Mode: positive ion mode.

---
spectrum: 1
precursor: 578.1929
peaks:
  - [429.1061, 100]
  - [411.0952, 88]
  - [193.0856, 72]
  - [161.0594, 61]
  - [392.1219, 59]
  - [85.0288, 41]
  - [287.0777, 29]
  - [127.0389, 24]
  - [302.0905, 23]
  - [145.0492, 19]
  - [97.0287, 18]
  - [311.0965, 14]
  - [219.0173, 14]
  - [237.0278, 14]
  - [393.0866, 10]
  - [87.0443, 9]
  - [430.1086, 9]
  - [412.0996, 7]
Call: Low-mass fragments fit 97.0287 C5H5O2+, 87.0443 C4H7O2+, 85.0288 C4H5O2+. No formula scored well. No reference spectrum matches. RT = 213 s

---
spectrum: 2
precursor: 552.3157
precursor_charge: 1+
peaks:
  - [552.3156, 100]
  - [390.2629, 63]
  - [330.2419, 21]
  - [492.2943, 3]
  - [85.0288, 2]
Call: Losses from the precursor: C6H10O5 to 390.2629. Tentative composition C29H46NO9+. (p = 0.51). RT = 277 s

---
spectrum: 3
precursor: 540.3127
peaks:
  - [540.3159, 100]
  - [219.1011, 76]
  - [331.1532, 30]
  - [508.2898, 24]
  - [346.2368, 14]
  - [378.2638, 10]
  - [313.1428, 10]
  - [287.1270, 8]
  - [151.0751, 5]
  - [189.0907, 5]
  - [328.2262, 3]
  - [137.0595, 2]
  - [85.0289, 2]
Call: Tentative composition C28H46NO9+. (p = 0.51). RT = 267 s

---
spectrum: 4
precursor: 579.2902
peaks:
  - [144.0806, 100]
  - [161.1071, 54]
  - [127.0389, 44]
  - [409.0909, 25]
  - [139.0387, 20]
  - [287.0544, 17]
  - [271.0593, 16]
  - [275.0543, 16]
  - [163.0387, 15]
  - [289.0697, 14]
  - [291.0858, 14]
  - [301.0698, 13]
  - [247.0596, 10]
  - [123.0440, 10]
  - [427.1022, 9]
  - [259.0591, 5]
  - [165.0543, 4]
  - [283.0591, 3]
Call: Low-mass fragments fit 161.1071 C10H13N2+, 144.0806 C10H10N+. Ranked ion formulas (unconfirmed): C29H43N2O10+ (88% of fragment height). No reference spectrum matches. RT = 218 s

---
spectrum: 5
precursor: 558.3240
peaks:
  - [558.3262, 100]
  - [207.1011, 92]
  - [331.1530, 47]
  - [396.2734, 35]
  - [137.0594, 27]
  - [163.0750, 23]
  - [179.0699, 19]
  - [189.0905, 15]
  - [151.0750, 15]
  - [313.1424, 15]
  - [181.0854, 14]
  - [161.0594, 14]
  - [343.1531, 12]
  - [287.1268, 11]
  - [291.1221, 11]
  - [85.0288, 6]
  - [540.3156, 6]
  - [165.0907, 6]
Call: Losses from the precursor: C6H10O5 to 396.2734. Low-mass fragments fit 85.0288 C4H5O2+. Ranked ion formulas (unconfirmed): C32H48NO5S+ (100% of fragment height); C35H44NO5+ (97% of fragment height). Top candidate: [M+H]+ of C32H47NO5S. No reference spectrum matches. RT = 246 s

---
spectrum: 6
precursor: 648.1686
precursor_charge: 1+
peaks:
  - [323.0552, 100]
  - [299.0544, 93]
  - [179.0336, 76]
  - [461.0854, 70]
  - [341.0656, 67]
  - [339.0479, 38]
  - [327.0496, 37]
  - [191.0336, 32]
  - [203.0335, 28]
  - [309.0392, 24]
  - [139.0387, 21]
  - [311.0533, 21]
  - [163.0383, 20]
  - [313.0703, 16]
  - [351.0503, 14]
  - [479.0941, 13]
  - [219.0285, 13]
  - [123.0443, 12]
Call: [M+NH4]+ of C33H26O13; a weak lead is O=c1ccc2c3c(c(O)cc2o1)C(c1c(O)cc(O)c2c1OC(c1ccc(O)c(O)c1)C(O)C2)C(O)C(c1ccc(O)c(O)c1)O3 or something close to it. (p = 0.50). RT = 117 s

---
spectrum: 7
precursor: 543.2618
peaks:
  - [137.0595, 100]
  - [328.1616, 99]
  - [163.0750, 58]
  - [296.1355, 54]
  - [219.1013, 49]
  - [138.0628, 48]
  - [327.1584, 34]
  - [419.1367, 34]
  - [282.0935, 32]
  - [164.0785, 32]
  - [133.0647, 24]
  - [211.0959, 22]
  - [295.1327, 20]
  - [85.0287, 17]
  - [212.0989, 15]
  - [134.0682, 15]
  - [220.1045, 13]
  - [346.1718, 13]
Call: The ion is C26H40NO11+. What was isolated is the M+1 isotope of that ion. (p = 0.94). RT = 254 s

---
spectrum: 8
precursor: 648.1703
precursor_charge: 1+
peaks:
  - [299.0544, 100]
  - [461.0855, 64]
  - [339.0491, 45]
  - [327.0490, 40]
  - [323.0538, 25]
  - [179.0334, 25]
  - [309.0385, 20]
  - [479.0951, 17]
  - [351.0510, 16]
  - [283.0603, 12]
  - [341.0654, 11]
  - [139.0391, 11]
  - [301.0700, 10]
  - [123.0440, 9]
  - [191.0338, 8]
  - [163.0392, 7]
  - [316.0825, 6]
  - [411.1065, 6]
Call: [M+NH4]+ of C33H26O13; a weak lead is O=c1ccc2c3c(c(O)cc2o1)C(c1c(O)cc(O)c2c1OC(c1ccc(O)c(O)c1)C(O)C2)C(O)C(c1ccc(O)c(O)c1)O3 or something close to it. (p = 0.50). RT = 218 s

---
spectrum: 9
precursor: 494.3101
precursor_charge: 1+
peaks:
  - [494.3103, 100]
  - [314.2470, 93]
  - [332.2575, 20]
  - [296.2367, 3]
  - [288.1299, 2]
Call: Losses from the precursor: C6H10O5 to 332.2575, C6H12O6 to 314.2470. Tentative composition C27H44NO7+. (p = 0.70). RT = 279 s

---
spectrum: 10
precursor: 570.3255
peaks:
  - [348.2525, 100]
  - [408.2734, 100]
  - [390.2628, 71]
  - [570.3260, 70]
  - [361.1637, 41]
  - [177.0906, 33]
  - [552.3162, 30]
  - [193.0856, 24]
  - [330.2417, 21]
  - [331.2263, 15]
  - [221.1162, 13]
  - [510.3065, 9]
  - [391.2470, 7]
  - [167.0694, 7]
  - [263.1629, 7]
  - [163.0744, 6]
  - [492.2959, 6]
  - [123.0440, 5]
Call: Losses from the precursor: H2O to 552.3162, C6H10O5 to 408.2734, C6H12O6 to 390.2628. No formula scored well. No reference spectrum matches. RT = 278 s

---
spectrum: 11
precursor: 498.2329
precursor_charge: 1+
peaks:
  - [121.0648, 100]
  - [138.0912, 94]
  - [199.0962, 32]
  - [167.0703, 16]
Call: Tentative composition C24H36NO10+. (p = 0.51). RT = 139 s

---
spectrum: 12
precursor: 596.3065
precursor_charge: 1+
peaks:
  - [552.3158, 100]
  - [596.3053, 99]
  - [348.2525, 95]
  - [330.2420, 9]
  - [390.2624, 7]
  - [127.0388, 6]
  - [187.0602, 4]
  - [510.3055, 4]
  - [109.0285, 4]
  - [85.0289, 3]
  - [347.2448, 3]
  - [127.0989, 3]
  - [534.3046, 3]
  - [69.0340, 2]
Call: Losses from the precursor: CO2 to 552.3158. Ranked ion formulas (unconfirmed): C30H46NO11+ (100% of fragment height). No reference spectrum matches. RT = 270 s

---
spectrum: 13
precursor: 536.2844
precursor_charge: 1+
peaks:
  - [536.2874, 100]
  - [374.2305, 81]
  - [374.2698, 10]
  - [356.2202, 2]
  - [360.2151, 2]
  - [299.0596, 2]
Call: Losses from the precursor: C6H10O5 to 374.2305. Ranked ion formulas (unconfirmed): C28H42NO9+ (89% of fragment height). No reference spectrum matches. RT = 271 s

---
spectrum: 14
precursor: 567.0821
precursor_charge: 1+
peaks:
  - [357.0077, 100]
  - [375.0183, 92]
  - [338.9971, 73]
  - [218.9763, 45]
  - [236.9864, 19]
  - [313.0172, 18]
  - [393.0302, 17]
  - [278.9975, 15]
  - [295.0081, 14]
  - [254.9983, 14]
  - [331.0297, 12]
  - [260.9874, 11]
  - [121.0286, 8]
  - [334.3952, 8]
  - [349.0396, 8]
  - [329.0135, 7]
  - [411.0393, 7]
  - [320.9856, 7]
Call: Ranked ion formulas (unconfirmed): C25H19N4O10S+ (94% of fragment height). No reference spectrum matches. RT = 116 s

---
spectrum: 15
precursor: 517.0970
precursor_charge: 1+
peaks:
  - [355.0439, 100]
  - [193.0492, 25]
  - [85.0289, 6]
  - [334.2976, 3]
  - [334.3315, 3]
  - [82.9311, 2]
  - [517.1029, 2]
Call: Losses from the precursor: C6H10O5 to 355.0439. Low-mass fragments fit 85.0289 C4H5O2+. Ranked ion formulas (unconfirmed): C24H21O13+ (73% of fragment height). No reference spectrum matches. RT = 222 s

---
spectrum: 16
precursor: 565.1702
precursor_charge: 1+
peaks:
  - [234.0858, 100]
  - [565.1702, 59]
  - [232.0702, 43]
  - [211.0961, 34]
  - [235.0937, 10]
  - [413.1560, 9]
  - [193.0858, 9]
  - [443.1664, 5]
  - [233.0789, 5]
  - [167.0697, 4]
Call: Likely formula C25H34O11S ([M+Na]+, ion C25H34NaO11S+). (p = 0.76). RT = 294 s

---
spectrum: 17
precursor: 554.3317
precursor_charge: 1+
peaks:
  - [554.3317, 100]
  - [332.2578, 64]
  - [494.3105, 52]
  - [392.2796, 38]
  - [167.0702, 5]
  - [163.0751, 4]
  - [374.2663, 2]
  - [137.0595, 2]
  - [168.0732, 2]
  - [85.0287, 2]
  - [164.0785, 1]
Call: Losses from the precursor: C2H4O2 to 494.3105, C6H10O5 to 392.2796. No formula scored well. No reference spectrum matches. RT = 291 s

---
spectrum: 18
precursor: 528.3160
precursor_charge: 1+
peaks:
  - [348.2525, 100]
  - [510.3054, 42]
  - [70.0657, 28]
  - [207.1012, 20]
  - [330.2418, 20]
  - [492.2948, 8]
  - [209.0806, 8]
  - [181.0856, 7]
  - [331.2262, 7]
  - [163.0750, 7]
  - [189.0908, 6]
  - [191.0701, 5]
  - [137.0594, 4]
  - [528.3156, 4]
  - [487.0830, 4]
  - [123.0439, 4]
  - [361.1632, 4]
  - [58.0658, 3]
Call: Losses from the precursor: H2O to 510.3054, C6H12O6 to 348.2525. Tentative composition C27H46NO9+. (p = 0.68). RT = 274 s

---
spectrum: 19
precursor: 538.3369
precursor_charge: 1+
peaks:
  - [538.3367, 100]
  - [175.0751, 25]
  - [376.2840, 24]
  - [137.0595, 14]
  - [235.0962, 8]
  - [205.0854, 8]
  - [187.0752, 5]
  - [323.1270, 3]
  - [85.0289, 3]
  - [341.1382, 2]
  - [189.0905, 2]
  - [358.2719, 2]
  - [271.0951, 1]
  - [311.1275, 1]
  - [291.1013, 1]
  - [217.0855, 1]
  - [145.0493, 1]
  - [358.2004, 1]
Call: Losses from the precursor: C6H10O5 to 376.2840. Low-mass fragments fit 85.0289 C4H5O2+. No formula scored well. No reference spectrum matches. RT = 288 s

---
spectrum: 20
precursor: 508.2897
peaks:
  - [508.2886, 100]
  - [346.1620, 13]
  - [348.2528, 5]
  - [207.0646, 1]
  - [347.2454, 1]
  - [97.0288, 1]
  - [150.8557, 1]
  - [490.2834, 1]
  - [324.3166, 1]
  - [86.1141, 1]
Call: Low-mass fragments fit 97.0288 C5H5O2+. Ranked ion formulas (unconfirmed): C27H42NO8+ (74% of fragment height). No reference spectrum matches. RT = 274 s

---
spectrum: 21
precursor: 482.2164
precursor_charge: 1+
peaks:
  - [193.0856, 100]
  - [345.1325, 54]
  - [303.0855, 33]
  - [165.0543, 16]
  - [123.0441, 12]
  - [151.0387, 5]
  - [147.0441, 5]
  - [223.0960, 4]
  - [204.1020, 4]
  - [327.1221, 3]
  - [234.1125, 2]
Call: Tentative composition C27H32NO7+. (p = 0.57). RT = 262 s

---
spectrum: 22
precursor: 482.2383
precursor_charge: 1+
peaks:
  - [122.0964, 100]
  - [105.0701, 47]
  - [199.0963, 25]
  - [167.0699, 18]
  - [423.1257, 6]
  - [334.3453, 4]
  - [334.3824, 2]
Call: Low-mass fragments fit 122.0964 C8H12N+, 105.0701 C8H9+. Ranked ion formulas (unconfirmed): C24H36NO9+ (63% of fragment height). Top candidate: [M+NH4]+ of C24H32O9. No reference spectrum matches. RT = 125 s

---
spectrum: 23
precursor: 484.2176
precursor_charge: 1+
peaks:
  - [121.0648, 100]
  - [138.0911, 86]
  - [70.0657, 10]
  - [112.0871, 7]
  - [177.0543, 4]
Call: Tentative composition C23H34NO10+. Another ion of the same compound would help confirm this. (p = 0.79). RT = 117 s

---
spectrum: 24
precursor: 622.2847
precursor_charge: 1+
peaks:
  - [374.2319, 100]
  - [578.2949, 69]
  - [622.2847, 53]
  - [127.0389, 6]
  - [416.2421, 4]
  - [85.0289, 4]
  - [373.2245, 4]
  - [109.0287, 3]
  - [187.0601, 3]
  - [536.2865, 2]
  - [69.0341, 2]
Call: Losses from the precursor: CO2 to 578.2949. Ranked ion formulas (unconfirmed): C31H44NO12+ (100% of fragment height). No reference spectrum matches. RT = 292 s

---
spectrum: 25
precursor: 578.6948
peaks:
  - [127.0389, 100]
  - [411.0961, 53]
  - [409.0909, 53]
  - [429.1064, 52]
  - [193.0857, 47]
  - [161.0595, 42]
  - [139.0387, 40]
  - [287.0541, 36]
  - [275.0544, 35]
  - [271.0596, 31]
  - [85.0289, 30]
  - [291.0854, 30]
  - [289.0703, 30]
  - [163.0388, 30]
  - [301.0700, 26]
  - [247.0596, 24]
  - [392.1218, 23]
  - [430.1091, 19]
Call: Low-mass fragments fit 85.0289 C4H5O2+. No formula scored well. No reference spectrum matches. RT = 213 s

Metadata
Sample origin: Tilia americana
Mass spectrometer: Orbitrap Fusion
Material: flower
Setting: botanical garden, adult live plants
Data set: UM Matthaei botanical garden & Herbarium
Keywords: Plant peptides
MassIVE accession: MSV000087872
